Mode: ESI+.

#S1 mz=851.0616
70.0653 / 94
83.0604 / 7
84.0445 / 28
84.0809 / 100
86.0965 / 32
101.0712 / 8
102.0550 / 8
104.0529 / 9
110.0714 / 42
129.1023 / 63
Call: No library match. No formula scored well. By mass alone: 129.1023 C6H13N2O+, 110.0714 C5H8N3+, 102.0550 C4H8NO2+, 101.0712 C4H9N2O+, 86.0965 C5H12N+, 84.0809 C5H10N+, 84.0445 C4H6NO+, 83.0604 C4H7N2+, 70.0653 C4H8N+. Elutes at 373 s.

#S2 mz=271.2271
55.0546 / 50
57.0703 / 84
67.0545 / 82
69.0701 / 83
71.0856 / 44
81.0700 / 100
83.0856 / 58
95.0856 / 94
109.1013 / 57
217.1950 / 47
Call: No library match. No formula scored well. Losses from the precursor: 3 H2O to 217.1950. By mass alone: 109.1013 C8H13+, 95.0856 C7H11+, 83.0856 C6H11+, 81.0700 C6H9+, 71.0856 C5H11+, 69.0701 C5H9+, 67.0545 C5H7+, 57.0703 C4H9+, 55.0546 C4H7+. Elutes at 407 s.

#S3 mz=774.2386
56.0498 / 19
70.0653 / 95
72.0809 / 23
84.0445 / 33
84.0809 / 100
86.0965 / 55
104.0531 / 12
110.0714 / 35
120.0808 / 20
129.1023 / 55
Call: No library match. No formula scored well. By mass alone: 129.1023 C6H13N2O+, 120.0808 C8H10N+, 110.0714 C5H8N3+, 86.0965 C5H12N+, 84.0809 C5H10N+, 84.0445 C4H6NO+, 72.0809 C4H10N+, 70.0653 C4H8N+, 56.0498 C3H6N+. Elutes at 368 s.

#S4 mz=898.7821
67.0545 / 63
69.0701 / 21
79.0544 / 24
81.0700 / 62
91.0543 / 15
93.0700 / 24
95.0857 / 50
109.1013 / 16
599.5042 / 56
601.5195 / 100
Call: Best ion formula, uncertain: C57H104NO6+. Elutes at 306 s.
Fragment ions: m/z 601.5195 C39H69O4+; m/z 599.5042 C39H67O4+; m/z 109.1013 C8H13+; m/z 95.0857 C7H11+; m/z 93.0700 C7H9+; m/z 91.0543 C7H7+; m/z 81.0700 C6H9+; m/z 79.0544 C6H7+; m/z 69.0701 C5H9+; m/z 67.0545 C5H7+

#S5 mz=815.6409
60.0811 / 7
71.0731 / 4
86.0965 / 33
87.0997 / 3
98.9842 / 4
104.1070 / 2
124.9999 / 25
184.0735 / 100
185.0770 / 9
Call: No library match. No formula scored well. By mass alone: 86.0965 C5H12N+, 60.0811 C3H10N+. Elutes at 224 s.

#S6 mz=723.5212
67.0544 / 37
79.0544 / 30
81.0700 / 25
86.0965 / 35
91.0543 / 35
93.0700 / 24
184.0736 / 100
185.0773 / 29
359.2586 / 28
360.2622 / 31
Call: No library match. No formula scored well. By mass alone: 93.0700 C7H9+, 91.0543 C7H7+, 86.0965 C5H12N+, 81.0700 C6H9+, 79.0544 C6H7+, 67.0544 C5H7+. Elutes at 220 s.

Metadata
Organism: Mus musculus
Instrument: Q Exactive
Study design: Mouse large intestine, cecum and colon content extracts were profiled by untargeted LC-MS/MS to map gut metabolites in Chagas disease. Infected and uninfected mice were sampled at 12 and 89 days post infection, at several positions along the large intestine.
Time: 12 days post infection
Setting: 2.5 cm from anus
Material: large intestine tissue
Treatment: Trypanosoma cruzi infection
Health: Chagas disease
Method: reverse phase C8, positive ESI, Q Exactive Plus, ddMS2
Title: Mice GIMap Large-Intestine Positive
